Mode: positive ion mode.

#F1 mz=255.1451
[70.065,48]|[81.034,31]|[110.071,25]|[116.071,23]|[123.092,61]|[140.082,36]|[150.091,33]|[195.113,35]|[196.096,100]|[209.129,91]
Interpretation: Tentative formulas, best first: C11H19N4O3+, score 0.89. If right, neutral C11H18N4O3, [M+H]+. If C11H19N4O3+: fragments: 196.096 C10H14NO3+, 195.113 C10H15N2O2+, 150.091 C9H12NO+, 140.082 C6H10N3O+, 123.092 C7H11N2+, 116.071 C5H10NO2+, 110.071 C5H8N3+, 81.034 C5H5O+, 70.065 C4H8N+. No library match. Retention 0.5 min.

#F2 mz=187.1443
[70.066,100] "C4H8N+"|[72.081,26] "C4H10N+"|[84.045,24] "C4H6NO+"|[84.081,23] "C5H10N+"|[86.097,40] "C5H12N+"|[88.022,58]|[138.055,22]|[142.123,40] "C8H16NO+"|[144.066,19]|[164.985,18]
Interpretation: Best ion formula, uncertain: C9H19N2O2+. May be an in-source fragment. Retention 0.5 min.

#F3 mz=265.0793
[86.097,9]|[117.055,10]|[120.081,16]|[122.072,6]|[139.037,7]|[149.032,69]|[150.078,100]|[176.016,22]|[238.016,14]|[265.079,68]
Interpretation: Likely Thymidine, Cc1cn(C2CC(O)C(CO)O2)c(=O)[nH]c1=O (C10H14N2O5, [M+Na]+). Retention 0.5 min.

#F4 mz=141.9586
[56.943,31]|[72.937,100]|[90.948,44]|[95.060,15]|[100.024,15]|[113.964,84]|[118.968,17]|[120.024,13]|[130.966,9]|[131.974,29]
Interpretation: Likely inorganic or metal-containing ion. Retention 0.5 min.

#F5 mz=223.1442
[55.055,41] "C4H7+"|[59.050,9] "C3H7O+"|[83.049,20] "C5H7O+"|[101.060,80] "C5H9O2+"|[102.063,2]|[123.092,100] "C7H11N2+"|[124.095,3]|[165.102,7] "C9H13N2O+"|[223.144,79] "C12H19N2O2+ (precursor)"
Interpretation: Best ion formula, uncertain: C12H19N2O2+. Retention 0.5 min.

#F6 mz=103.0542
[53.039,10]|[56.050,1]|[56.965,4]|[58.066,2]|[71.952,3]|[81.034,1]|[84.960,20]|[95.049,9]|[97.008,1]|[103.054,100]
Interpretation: Composition C8H7+; not identified further. A better scan would help confirm this. Retention 0.5 min.

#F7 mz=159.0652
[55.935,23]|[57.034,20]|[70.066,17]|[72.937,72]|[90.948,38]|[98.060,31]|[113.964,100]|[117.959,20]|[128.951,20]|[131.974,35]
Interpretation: By mass alone: 98.060 C5H8NO+, 57.034 C3H5O+. No confident formula. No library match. Retention 0.5 min.

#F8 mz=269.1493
[55.055,8] "C4H7+"|[69.045,20] "C3H5N2+"|[101.060,14] "C5H9O2+"|[110.071,10]|[152.071,9] "C8H10NO2+"|[155.043,8]|[156.078,6]|[165.055,4] "C9H9O3+"|[169.097,28] "C8H13N2O2+"|[269.151,100] "C13H21N2O4+ (precursor)"
Interpretation: Best ion formula, uncertain: C13H21N2O4+. This ion alone may not settle the call. Retention 0.5 min.

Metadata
Species: Rattus norvegicus
MS platform: Q Exactive
Preparation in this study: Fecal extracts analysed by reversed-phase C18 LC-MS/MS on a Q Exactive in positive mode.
Setting: chronic disruption of rhythms
Treatment: control diet
Material: feces
Title: ONR Primary - Rat - fecal
